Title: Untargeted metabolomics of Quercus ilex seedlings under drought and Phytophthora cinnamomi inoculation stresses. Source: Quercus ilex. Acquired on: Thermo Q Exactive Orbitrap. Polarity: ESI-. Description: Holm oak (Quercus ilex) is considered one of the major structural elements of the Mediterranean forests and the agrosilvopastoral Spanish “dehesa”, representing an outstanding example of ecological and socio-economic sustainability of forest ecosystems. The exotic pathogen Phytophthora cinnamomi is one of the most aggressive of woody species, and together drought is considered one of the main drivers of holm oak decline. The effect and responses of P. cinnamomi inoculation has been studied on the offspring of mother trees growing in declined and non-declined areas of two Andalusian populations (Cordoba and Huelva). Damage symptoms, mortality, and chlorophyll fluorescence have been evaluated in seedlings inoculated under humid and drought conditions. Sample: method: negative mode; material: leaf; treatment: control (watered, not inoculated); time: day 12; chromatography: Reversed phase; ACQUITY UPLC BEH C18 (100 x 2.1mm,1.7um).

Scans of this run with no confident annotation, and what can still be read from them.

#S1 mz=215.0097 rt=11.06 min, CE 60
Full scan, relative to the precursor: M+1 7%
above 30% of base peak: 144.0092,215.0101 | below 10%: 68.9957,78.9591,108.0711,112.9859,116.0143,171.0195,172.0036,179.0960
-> Tentative composition C10H3N2O4-. The call may need more than this one scan. Estimated probability 0.84.
Ranked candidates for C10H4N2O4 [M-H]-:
  pyrrolo[3,4-f]isoindole-1,3,5,7-tetrone, O=c1[nH]c(=O)c2cc3c(=O)[nH]c(=O)c3cc12, p=31%
  pyrrolo[3,4-e]isoindole-1,3,6,8-tetrone, O=c1[nH]c(=O)c2c1ccc1c(=O)[nH]c(=O)c12, p=6%
  [1,3]oxazino[4,5-g][3,1]benzoxazine-4,9-dione, O=c1ocnc2cc3c(=O)ocnc3cc12, p=4%
  3,5-diiminofuro[3,4-f][2]benzofuran-1,7-dione, N=c1oc(=O)c2cc3c(=O)oc(=N)c3cc12, p=4%
  none of these, p=55%

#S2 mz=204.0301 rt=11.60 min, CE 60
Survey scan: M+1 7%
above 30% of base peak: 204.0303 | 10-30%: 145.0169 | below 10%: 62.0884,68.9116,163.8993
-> Likely formula C10H7NO4 ([M-H]-, ion C10H6NO4-). Estimated probability 0.79.

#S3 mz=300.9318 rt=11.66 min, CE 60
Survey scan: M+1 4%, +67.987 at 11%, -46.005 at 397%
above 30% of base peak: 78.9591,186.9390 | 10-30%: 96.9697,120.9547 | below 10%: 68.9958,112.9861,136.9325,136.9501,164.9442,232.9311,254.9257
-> Reads as inorganic or metal-containing ion. Estimated probability 0.80.

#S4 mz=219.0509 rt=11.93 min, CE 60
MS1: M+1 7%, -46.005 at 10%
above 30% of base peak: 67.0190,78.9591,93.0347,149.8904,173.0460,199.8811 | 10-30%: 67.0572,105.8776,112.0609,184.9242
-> Ion formula C8H11O7-; adduct and structure open. This scan alone may not settle the call. Much of the strong signal is not assigned to this ion.

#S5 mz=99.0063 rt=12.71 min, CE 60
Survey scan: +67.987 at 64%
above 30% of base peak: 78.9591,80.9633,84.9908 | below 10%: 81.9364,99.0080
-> Reads as inorganic or metal-containing ion. Estimated probability 0.80.

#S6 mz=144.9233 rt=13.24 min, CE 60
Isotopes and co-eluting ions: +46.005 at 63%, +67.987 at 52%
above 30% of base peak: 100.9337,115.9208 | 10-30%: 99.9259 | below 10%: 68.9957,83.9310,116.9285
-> Reads as inorganic or metal-containing ion. Estimated probability 0.80.

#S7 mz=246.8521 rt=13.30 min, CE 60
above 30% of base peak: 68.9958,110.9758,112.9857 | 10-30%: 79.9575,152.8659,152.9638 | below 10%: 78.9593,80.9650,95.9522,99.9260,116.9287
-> Reads as inorganic or metal-containing ion. Estimated probability 0.80.

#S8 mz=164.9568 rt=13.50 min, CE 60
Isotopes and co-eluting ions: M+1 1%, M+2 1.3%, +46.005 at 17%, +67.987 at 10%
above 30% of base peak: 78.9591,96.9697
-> [M+Na-2H]- of CH5O6P; a weak lead is dihydroxymethyl dihydrogen phosphate, O=P(O)(O)OC(O)O or something close to it. This ion alone may not settle the call. Estimated probability 0.50.
Peak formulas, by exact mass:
  78.9591: O3P- (loss of CH3NaO3)
  96.9697: H2O4P- (loss of CHNaO2)
